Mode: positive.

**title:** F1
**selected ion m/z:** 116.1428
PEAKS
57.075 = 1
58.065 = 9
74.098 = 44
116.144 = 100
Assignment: Best ion formula, uncertain: C7H18N+. RT = 334 s

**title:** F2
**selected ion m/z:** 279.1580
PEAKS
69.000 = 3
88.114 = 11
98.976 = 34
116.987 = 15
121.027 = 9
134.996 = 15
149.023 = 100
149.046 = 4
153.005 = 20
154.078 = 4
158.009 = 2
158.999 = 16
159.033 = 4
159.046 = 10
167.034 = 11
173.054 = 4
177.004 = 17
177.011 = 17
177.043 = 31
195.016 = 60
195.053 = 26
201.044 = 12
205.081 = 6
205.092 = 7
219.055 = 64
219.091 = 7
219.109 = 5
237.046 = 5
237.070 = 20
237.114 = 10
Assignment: C16H23O4+; most likely C16H22O4 as [M+H]+. No structure assigned. Much of the strong signal is not assigned to this ion. RT = 334 s

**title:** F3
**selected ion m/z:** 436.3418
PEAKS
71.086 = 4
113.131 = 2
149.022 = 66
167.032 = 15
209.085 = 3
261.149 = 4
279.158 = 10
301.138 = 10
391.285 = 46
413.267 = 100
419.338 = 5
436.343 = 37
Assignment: Ion formula C26H46NO4+; adduct and structure open. This scan alone may not settle the call. Much of the strong signal is not assigned to this ion. RT = 334 s

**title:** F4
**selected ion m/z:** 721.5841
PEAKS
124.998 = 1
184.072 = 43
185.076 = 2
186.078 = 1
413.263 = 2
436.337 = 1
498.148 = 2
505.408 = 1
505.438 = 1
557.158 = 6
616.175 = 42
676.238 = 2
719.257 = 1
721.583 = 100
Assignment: Best ion formula, uncertain: C39H82N2O7P+. This scan alone may not settle the call. RT = 335 s

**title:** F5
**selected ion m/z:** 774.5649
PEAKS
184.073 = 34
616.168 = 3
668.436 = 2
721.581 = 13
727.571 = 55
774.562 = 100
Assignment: Best ion formula, uncertain: C42H81NO9P+. RT = 335 s

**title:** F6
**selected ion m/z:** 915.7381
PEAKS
184.073 = 2
327.288 = 7 C20H39O3+
469.327 = 13
469.364 = 26
597.479 = 3
613.518 = 100
760.578 = 5
774.561 = 8
780.548 = 92
872.604 = 2
873.542 = 12
890.536 = 2
890.564 = 12
890.647 = 2
915.745 = 4 precursor
Assignment: Best ion formula, uncertain: C58H100NaO6+. This scan alone may not settle the call. RT = 336 s.
Chance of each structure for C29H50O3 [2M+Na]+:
- Tocopherylquinone, CC1=C(C)C(=O)C(CCC(C)(O)CCCC(C)CCCC(C)CCCC(C)C)=C(C)C1=O: 0.29
- not listed: 0.71

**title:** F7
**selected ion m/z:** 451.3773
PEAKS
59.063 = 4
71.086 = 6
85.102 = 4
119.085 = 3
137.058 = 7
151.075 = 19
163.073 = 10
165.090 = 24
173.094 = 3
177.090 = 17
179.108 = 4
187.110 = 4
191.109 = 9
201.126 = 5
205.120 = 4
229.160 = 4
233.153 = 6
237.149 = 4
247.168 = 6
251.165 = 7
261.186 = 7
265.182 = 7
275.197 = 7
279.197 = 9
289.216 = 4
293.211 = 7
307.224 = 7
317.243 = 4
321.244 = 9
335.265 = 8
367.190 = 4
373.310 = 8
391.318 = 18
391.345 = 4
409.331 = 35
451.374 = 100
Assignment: Ranked ion formulas (unconfirmed): C28H51O4+ 0.52. Top candidate: [M+H]+ of C28H50O4. Assuming C28H51O4+: assigned ions: 409.331 C25H45O4+, 391.318 C25H43O3+, 373.310 C25H41O2+, 321.244 C20H33O3+, 293.211 C18H29O3+, 279.197 C17H27O3+, 251.165 C15H23O3+, 247.168 C16H23O2+, 237.149 C14H21O3+, 233.153 C15H21O2+, 229.160 C16H21O+, 201.126 C14H17O+, 179.108 C11H15O2+, 177.090 C11H13O2+, 165.090 C10H13O2+, 151.075 C9H11O2+, 119.085 C9H11+, 85.102 C6H13+, 71.086 C5H11+. Mass differences fit C3H6 to 409.331. RT = 336 s

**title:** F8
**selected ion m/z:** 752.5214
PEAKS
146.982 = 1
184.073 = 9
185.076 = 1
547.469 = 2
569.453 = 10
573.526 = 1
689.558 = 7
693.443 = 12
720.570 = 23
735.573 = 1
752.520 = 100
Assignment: Best ion formula, uncertain: C40H76NNaO8P+. This scan alone may not settle the call. RT = 339 s

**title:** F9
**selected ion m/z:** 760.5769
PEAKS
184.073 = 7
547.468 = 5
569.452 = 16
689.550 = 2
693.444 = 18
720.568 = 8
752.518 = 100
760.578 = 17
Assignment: Best ion formula, uncertain: C42H81NO8P+. The selected precursor is its M+2 isotope peak. RT = 339 s

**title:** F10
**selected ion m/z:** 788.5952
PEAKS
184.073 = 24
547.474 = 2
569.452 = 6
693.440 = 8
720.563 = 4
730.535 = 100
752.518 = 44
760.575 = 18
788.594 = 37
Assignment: Best ion formula, uncertain: C44H85NO8P+. The selected precursor is its M+2 isotope peak. RT = 339 s

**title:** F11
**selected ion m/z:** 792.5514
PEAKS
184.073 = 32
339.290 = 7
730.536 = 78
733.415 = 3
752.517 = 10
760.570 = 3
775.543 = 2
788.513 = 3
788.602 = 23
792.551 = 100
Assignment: Best ion formula, uncertain: C45H79NO8P+. RT = 340 s

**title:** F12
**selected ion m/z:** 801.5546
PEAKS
203.144 = 6 C14H19O+
219.175 = 100 C15H23O+
219.793 = 3
219.809 = 2
219.923 = 3
220.022 = 4
220.038 = 3
220.142 = 7
220.257 = 5
728.463 = 8 C44H62N3O6+ (C4H11N lost)
784.524 = 42 C48H70N3O6+ (NH3 lost)
798.980 = 3
801.549 = 78 precursor
Assignment: Tentatively Irganox 3114, CC(C)(C)c1cc(Cn2c(=O)n(Cc3cc(C(C)(C)C)c(O)c(C(C)(C)C)c3)c(=O)n(Cc3cc(C(C)(C)C)c(O)c(C(C)(C)C)c3)c2=O)cc(C(C)(C)C)c1O (C48H69N3O6, [M+NH4]+). Likely class: Benzene and substituted derivatives. RT = 340 s.
Chance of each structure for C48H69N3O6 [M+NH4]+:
- Irganox 3114, CC(C)(C)c1cc(Cn2c(=O)n(Cc3cc(C(C)(C)C)c(O)c(C(C)(C)C)c3)c(=O)n(Cc3cc(C(C)(C)C)c(O)c(C(C)(C)C)c3)c2=O)cc(C(C)(C)C)c1O: 0.66
- not listed: 0.34

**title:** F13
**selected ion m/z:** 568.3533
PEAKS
327.076 = 11 C18H16O4P+
383.141 = 18 C22H24O4P+ (C12H27N lost)
439.202 = 51 C26H32O4P+ (C8H19N lost)
495.264 = 41 C30H40O4P+ (C4H11N lost)
551.279 = 3
551.326 = 100 C34H48O4P+ (NH3 lost)
568.351 = 11 precursor
Assignment: C34H51NO4P+; most likely C34H47O4P as [M+NH4]+. No structure assigned. RT = 341 s.
Chance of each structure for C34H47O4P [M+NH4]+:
- bis(2,4-ditert-butylphenyl) phenyl phosphate, CC(C)(C)c1ccc(OP(=O)(Oc2ccccc2)Oc2ccc(C(C)(C)C)cc2C(C)(C)C)c(C(C)(C)C)c1: 0.22
- CC(C)(C)c1ccc(OP(=O)(Oc2ccc(C(C)(C)C)cc2)Oc2ccc(C(C)(C)C)cc2C(C)(C)C)cc1 (in silico): 0.12
- not listed: 0.66

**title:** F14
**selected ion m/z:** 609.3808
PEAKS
59.062 = 27
184.073 = 4 C5H15NO4P+
327.077 = 2
327.097 = 3
381.313 = 3
383.136 = 21
439.202 = 59 C26H32O4P+ (C10H22N2 lost)
495.267 = 51 C30H40O4P+ (C6H14N2 lost)
551.326 = 72 C34H48O4P+ (C2H6N2 lost)
551.362 = 2
568.355 = 5 C34H51NO4P+ (C2H3N lost)
578.464 = 9
591.448 = 5
596.385 = 71
596.430 = 4
596.465 = 51
607.411 = 2
609.381 = 100 precursor
Assignment: Best ion formula, uncertain: C36H54N2O4P+. This ion alone may not settle the call. RT = 342 s

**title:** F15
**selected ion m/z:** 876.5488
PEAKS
125.000 = 1
184.073 = 19
494.322 = 1
599.501 = 1
627.528 = 1
671.500 = 1
693.483 = 17
756.553 = 21
817.472 = 13 C47H71NaO8P+ (C3H9N lost)
830.573 = 1
831.573 = 1
873.741 = 1
876.547 = 100 precursor
Assignment: Best ion formula, uncertain: C50H80NNaO8P+. Likely class: Glycerophospholipids. This scan alone may not settle the call. RT = 348 s

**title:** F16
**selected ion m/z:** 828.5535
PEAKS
146.980 = 1
184.073 = 2
623.503 = 1
645.483 = 14
769.475 = 12 C43H71NaO8P+ (C3H9N lost)
782.569 = 1
806.567 = 2
807.563 = 1
811.595 = 7
828.550 = 100 precursor
Assignment: C46H80NNaO8P+; most likely C46H80NO8P as [M+Na]+. No structure assigned. Likely class: Glycerophospholipids. RT = 358 s

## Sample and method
Organism: Mus musculus
Preparation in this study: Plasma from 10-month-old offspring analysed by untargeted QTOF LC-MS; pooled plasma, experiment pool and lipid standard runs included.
Time: 10 months
Material: plasma
Treatment: maternal control diet plus BPA
Title: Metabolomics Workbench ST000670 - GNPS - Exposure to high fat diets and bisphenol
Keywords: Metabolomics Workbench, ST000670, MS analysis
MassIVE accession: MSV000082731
